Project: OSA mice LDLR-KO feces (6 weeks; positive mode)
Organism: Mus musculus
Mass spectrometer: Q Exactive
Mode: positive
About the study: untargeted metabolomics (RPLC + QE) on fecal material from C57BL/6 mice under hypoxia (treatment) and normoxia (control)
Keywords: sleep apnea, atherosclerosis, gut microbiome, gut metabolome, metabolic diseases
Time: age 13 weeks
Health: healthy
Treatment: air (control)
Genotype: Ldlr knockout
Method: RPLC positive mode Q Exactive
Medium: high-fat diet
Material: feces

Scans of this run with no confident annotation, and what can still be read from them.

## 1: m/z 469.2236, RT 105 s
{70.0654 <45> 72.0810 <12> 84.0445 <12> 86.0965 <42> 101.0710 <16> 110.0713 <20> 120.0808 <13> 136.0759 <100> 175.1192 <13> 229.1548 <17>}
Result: Fragments with one fitting formula: 120.0808 C8H10N+, 101.0710 C4H9N2O+, 86.0965 C5H12N+, 84.0445 C4H6NO+, 72.0810 C4H10N+, 70.0654 C4H8N+. Often a marker: 86.0965 (leucine or isoleucine immonium), 70.0654 (proline immonium); isomers are possible. No formula scored well. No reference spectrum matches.

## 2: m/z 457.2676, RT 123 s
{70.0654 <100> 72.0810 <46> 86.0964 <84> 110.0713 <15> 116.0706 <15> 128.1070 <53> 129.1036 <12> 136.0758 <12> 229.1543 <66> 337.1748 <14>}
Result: C21H37N4O7+; most likely C21H36N4O7 as [M+H]+. No structure assigned. A better scan would help confirm this.
Fragment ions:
- 70.0654 C4H8N+
- 72.0810 C4H10N+
- 86.0964 C5H12N+
- 110.0713 C5H8N3+
- 116.0706 C5H10NO2+
- 128.1070 C7H14NO+
- 136.0758 C8H10NO+
- 229.1543 C11H21N2O3+
- 337.1748 C17H25N2O5+ loss of C4H12N2O2

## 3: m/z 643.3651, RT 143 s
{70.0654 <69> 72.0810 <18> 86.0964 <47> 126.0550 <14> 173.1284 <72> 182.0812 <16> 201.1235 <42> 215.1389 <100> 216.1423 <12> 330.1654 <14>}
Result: Ion formula probably C29H51N6O10+.
Fragment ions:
- 70.0654 C4H8N+
- 72.0810 C4H10N+
- 86.0964 C5H12N+
- 126.0550 C6H8NO2+
- 173.1284 C8H17N2O2+
- 182.0812 C9H12NO3+
- 201.1235 C9H17N2O3+
- 215.1389 C10H19N2O3+
- 330.1654 C14H24N3O6+
Chance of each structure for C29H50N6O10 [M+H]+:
- CCCC(CO)NC(=O)C1CCCN1C(=O)C(NC(=O)C(NC(=O)C(CC(=O)O)NC(=O)C(N)CC(=O)O)C(C)CC)C(C)C: 12%
- CCC(NC(=O)CCC(N)C(=O)O)C(=O)NC(C(=O)NC(C(=O)N1CCCC1C(=O)NC(C(=O)O)C(C)C)C(C)CC)C(C)O (in silico): 5%
- CCC(C)C(NC(=O)C(CC(=O)O)NC(=O)C(N)CO)C(=O)NC(C(=O)N1CCCC1C(=O)NC(C(=O)O)C(C)C)C(C)CC (in silico): 3%
- none of these: 80%

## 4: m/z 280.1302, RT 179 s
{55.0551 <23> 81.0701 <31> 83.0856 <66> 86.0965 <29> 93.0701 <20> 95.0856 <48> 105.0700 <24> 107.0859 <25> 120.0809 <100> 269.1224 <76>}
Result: Fragments with one fitting formula: 120.0809 C8H10N+, 107.0859 C8H11+, 105.0700 C8H9+, 95.0856 C7H11+, 93.0701 C7H9+, 86.0965 C5H12N+, 83.0856 C6H11+, 81.0701 C6H9+, 55.0551 C4H7+. Often a marker: 120.0809 (phenylalanine immonium), 86.0965 (leucine or isoleucine immonium); isomers are possible. No formula scored well. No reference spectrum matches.

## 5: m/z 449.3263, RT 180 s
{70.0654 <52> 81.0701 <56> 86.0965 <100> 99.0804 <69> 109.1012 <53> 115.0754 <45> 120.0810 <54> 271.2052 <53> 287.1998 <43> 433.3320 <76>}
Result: Fragments with one fitting formula: 120.0810 C8H10N+, 109.1012 C8H13+, 86.0965 C5H12N+, 81.0701 C6H9+, 70.0654 C4H8N+. Often a marker: 120.0810 (phenylalanine immonium), 86.0965 (leucine or isoleucine immonium), 70.0654 (proline immonium); isomers are possible. No formula scored well. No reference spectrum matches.

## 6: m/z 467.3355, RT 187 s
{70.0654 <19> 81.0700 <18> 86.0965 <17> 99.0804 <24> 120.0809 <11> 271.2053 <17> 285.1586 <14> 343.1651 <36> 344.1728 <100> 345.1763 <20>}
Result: Fragments with one fitting formula: 120.0809 C8H10N+, 86.0965 C5H12N+, 81.0700 C6H9+, 70.0654 C4H8N+. Often a marker: 86.0965 (leucine or isoleucine immonium), 70.0654 (proline immonium); isomers are possible. No formula scored well. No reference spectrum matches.

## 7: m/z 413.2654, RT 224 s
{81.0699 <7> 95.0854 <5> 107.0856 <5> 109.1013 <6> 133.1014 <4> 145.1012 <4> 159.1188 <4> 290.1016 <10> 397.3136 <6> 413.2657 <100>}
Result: Ion formula C24H38NaO4+; adduct and structure open. A better scan would help confirm this.
Fragment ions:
- 81.0699 C6H9+
- 95.0854 C7H11+
- 107.0856 C8H11+
- 109.1013 C8H13+
- 133.1014 C10H13+
- 145.1012 C11H13+
- 413.2657 precursor

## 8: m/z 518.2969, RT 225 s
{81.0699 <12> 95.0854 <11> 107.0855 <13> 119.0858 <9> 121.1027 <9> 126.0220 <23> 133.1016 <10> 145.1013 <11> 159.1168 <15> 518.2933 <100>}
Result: Fragments with one fitting formula: 159.1168 C12H15+, 145.1013 C11H13+, 133.1016 C10H13+, 119.0858 C9H11+, 107.0855 C8H11+, 95.0854 C7H11+, 81.0699 C6H9+. No formula scored well. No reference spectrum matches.
